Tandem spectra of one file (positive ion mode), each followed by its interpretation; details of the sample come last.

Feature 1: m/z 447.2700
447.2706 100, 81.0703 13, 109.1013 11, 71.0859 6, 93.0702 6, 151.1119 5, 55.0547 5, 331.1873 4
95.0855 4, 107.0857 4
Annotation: Low-mass fragments fit 151.1119 C10H15O+, 109.1013 C8H13+, 107.0857 C8H11+, 95.0855 C7H11+, 93.0702 C7H9+, 81.0703 C6H9+, 71.0859 C5H11+. Formula: undetermined. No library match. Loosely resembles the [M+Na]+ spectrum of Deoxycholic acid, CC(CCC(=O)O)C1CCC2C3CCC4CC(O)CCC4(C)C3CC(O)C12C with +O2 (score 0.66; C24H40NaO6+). Retention 6.3 min.

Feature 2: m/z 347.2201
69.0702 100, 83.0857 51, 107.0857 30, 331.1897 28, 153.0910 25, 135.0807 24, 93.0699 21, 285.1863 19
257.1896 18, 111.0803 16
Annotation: Tentative composition C21H31O4+. A better scan would help confirm this. Retention 6.2 min.
Peaks: 69.0702 C5H9+; 83.0857 C6H11+; 93.0699 C7H9+; 107.0857 C8H11+; 111.0803 C7H11O+; 135.0807 C9H11O+; 153.0910 C9H13O2+; 257.1896 C18H25O+ (loss of C3H6O3); 331.1897 C20H27O4+ (loss of CH4)

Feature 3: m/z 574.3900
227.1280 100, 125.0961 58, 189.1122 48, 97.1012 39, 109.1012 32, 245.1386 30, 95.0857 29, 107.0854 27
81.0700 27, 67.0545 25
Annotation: Low-mass fragments fit 125.0961 C8H13O+, 109.1012 C8H13+, 107.0854 C8H11+, 97.1012 C7H13+, 95.0857 C7H11+, 81.0700 C6H9+, 67.0545 C5H7+. Formula: undetermined. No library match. Retention 6.3 min.

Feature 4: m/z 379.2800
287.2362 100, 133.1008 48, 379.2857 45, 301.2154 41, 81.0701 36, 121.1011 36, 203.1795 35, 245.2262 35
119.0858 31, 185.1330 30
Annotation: Low-mass fragments fit 133.1008 C10H13+, 121.1011 C9H13+, 119.0858 C9H11+, 81.0701 C6H9+. Formula: undetermined. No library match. Retention 6.3 min.

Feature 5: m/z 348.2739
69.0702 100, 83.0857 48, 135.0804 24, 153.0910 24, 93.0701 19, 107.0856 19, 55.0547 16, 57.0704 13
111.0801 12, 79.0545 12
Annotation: Tentative composition C18H38NO5+. Retention 6.2 min.
Peaks: 55.0547 C4H7+; 57.0704 C4H9+; 69.0702 C5H9+; 79.0545 C6H7+; 83.0857 C6H11+; 93.0701 C7H9+; 107.0856 C8H11+; 111.0801 C7H11O+; 135.0804 C9H11O+; 153.0910 C9H13O2+

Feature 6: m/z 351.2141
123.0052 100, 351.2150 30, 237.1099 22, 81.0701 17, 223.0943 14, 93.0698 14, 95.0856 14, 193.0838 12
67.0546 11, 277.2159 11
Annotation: Tentative composition C18H32NaO5+. Retention 6.3 min.
Peaks: 67.0546 C5H7+; 81.0701 C6H9+; 93.0698 C7H9+; 95.0856 C7H11+; 123.0052 C4H4NaO3+; 193.0838 C9H14NaO3+; 223.0943 C10H16NaO4+; 237.1099 C11H18NaO4+; 277.2159 C18H29O2+ (loss of H3NaO3); 351.2150 C18H32NaO5+ (precursor)

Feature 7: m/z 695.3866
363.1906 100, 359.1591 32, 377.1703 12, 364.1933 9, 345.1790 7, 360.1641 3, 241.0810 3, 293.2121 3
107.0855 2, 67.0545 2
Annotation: Formula candidates: C37H56N2NaO9+, score 0.19. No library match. Retention 6.3 min.

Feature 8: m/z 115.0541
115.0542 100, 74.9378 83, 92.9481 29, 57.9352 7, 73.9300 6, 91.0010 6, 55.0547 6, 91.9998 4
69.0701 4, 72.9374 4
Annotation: Formula: undetermined. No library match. Retention 6.3 min.

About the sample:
MS platform: Q Exactive
Preparation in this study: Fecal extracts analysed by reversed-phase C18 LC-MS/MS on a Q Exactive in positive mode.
Sample metadata: run type: medium control
Title: ONR Primary - Rat - fecal
Repository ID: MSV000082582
